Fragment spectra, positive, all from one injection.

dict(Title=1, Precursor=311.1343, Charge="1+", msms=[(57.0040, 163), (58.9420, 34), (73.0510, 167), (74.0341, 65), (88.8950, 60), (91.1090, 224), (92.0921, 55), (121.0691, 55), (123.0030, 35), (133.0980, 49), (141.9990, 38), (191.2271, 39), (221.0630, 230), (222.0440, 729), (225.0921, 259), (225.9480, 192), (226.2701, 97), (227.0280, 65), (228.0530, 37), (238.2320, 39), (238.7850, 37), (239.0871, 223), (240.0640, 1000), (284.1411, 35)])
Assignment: Likely siloxane background ion. A better scan would help confirm this. (p = 0.93). RT = 0.9 min

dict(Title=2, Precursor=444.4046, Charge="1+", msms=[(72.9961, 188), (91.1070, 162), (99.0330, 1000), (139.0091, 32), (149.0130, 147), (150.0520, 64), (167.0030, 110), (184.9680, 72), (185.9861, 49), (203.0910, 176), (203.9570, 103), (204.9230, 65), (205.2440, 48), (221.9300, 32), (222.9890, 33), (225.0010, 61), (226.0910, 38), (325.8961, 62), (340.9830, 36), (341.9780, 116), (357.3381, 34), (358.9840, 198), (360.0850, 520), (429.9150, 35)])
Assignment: Tentative composition C26H54NO4+. A better scan would help confirm this. Some main peaks are unassigned, so the spectrum may be mixed. RT = 0.8 min

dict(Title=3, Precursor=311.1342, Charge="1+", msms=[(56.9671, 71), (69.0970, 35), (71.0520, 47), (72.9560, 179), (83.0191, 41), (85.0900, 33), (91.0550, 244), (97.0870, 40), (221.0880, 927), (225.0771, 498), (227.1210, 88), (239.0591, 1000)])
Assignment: Likely siloxane background ion. A better scan would help confirm this. (p = 0.93). RT = 0.8 min

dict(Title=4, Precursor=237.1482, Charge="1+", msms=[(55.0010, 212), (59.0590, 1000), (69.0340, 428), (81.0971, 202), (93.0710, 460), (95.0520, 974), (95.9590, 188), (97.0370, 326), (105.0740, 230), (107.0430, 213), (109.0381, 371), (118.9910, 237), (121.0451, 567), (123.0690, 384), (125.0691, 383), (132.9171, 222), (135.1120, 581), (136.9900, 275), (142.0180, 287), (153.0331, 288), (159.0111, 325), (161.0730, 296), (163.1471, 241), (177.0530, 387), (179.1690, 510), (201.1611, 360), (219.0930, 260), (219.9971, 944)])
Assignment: Neutral losses: C2H2O3 to 163.1471. RT = 0.8 min

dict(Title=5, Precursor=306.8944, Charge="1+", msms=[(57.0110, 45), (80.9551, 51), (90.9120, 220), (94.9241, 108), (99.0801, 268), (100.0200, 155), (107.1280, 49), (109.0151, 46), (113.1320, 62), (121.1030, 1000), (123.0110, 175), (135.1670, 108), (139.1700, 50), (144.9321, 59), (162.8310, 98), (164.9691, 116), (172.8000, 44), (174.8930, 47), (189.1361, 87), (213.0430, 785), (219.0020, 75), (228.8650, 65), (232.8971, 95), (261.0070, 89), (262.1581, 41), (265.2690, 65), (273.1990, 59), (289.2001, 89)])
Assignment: Unassigned. RT = 0.9 min

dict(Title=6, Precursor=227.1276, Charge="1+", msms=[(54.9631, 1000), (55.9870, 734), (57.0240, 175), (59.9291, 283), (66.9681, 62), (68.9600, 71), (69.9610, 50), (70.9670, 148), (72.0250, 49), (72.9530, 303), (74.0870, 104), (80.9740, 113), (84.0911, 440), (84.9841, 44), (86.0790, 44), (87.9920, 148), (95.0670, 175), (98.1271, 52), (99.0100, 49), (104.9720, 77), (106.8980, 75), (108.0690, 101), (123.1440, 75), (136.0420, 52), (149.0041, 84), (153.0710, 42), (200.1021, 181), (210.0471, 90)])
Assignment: The ion is C12H19O4+. A better scan would help confirm this. Some main peaks are unassigned, so the spectrum may be mixed. RT = 0.9 min

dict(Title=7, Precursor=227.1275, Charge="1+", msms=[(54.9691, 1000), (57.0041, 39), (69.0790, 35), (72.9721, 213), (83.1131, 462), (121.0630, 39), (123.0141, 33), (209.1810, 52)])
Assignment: The ion is C12H19O4+. A better scan would help confirm this. Some main peaks are unassigned, so the spectrum may be mixed. RT = 0.8 min

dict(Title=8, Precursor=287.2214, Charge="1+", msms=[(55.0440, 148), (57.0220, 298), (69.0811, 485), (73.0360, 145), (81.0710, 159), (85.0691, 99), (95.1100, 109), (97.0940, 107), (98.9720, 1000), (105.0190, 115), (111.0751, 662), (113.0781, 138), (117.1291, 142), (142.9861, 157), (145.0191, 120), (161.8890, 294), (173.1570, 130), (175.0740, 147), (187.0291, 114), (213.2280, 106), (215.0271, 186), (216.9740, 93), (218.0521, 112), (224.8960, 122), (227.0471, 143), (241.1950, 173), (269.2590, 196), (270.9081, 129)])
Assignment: Tentative composition C16H31O4+. Some main peaks are unassigned, so the spectrum may be mixed. RT = 0.9 min

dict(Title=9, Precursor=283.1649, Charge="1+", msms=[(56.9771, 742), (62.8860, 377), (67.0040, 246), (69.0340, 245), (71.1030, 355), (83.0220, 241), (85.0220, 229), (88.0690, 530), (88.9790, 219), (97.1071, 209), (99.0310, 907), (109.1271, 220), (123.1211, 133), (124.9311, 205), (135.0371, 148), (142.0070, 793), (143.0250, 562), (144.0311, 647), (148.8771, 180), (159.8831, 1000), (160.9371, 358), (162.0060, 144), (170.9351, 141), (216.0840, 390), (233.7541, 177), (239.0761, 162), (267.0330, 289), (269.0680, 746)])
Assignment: Tentative composition C14H23N2O4+. A better scan would help confirm this. Some main peaks are unassigned, so the spectrum may be mixed. RT = 0.8 min

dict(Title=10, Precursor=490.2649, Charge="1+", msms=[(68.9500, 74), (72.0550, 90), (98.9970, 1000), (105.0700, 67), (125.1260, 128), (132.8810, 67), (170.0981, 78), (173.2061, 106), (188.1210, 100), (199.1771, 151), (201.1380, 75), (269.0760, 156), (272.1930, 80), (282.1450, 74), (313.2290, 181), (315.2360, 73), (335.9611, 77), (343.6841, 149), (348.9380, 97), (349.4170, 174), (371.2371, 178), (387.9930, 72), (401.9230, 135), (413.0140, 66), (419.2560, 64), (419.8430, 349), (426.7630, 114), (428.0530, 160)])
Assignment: Unknown. RT = 0.8 min

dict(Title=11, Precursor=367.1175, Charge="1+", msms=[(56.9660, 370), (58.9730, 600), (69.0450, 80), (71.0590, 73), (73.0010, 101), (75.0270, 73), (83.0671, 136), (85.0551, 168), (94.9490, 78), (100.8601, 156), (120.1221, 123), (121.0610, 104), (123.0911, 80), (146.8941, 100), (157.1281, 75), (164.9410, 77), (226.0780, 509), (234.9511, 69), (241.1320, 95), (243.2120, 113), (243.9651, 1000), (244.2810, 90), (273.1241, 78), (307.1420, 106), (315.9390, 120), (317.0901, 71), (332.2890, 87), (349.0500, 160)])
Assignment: No annotation. RT = 0.9 min

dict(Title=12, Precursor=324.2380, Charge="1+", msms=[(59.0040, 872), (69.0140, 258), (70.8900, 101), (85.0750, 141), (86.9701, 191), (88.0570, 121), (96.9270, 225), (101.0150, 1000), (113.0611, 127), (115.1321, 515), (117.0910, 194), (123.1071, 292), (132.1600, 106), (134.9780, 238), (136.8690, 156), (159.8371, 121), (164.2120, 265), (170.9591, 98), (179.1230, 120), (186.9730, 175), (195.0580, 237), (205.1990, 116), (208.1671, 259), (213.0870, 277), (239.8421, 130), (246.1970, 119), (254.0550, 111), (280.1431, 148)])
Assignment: Unknown. RT = 0.9 min

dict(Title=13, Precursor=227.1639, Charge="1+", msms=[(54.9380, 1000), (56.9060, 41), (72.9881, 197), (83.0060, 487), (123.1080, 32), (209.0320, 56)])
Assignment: The ion is C13H23O3+. A better scan would help confirm this. Some main peaks are unassigned, so the spectrum may be mixed. RT = 0.9 min

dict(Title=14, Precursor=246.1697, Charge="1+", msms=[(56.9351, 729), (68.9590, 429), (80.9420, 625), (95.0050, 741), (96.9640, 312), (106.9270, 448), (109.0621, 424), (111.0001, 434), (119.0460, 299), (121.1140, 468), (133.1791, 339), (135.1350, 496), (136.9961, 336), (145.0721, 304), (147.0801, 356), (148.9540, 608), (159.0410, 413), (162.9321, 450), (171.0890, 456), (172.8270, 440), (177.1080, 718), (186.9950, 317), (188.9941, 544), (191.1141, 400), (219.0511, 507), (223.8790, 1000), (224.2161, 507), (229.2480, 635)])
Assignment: Tentative composition C12H24NO4+. A better scan would help confirm this. Some main peaks are unassigned, so the spectrum may be mixed. RT = 0.8 min

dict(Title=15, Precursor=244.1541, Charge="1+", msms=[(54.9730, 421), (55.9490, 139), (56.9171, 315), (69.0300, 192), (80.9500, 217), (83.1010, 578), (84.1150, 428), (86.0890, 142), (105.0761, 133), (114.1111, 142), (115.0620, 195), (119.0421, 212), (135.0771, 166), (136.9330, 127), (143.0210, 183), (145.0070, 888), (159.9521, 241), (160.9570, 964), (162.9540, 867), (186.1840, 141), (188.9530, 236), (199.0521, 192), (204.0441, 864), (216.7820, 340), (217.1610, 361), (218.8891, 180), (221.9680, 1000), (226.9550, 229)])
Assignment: Tentative composition C12H22NO4+. Some main peaks are unassigned, so the spectrum may be mixed. RT = 0.9 min

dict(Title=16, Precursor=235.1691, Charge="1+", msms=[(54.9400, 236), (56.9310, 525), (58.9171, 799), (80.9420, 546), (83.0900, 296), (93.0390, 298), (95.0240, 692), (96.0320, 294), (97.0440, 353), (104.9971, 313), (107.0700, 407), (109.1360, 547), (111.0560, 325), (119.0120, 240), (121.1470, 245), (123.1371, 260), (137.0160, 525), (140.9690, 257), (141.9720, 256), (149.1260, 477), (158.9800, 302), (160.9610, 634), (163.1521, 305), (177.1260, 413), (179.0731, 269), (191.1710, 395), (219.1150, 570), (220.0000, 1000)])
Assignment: Tentative composition C15H23O2+. Some main peaks are unassigned, so the spectrum may be mixed. RT = 0.9 min

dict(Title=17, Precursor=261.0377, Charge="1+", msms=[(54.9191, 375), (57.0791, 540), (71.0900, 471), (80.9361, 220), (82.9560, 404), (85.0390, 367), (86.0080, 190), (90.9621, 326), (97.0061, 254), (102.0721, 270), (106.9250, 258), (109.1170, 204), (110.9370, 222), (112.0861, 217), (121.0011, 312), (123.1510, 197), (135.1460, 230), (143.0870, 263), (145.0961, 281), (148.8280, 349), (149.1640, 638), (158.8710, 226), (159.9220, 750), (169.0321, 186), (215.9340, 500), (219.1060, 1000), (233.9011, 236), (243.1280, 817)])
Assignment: Not annotated. RT = 0.8 min

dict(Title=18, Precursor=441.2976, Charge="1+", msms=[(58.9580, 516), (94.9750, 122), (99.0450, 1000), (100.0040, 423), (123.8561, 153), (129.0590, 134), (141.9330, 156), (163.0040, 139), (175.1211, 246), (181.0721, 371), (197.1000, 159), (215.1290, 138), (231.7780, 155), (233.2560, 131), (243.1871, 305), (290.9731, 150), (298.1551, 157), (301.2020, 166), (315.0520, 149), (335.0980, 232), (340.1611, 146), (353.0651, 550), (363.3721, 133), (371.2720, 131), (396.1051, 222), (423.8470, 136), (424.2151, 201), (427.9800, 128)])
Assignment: Tentative composition C26H42NaO4+. A better scan would help confirm this. Some main peaks are unassigned, so the spectrum may be mixed. RT = 0.9 min

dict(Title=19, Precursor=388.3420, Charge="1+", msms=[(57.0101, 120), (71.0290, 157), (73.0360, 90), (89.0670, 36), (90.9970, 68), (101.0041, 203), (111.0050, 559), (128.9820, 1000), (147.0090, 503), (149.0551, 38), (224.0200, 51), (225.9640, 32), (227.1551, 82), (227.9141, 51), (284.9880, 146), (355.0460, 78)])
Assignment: Tentative composition C22H46NO4+. A better scan would help confirm this. Some main peaks are unassigned, so the spectrum may be mixed. RT = 0.9 min

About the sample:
Sample origin: Homo sapiens
Acquired on: Orbitrap Eclipse
Sample: material: plasma (NIST SRM 1950 reference material); method: MS/MS in quadrupole linear ion trap
Data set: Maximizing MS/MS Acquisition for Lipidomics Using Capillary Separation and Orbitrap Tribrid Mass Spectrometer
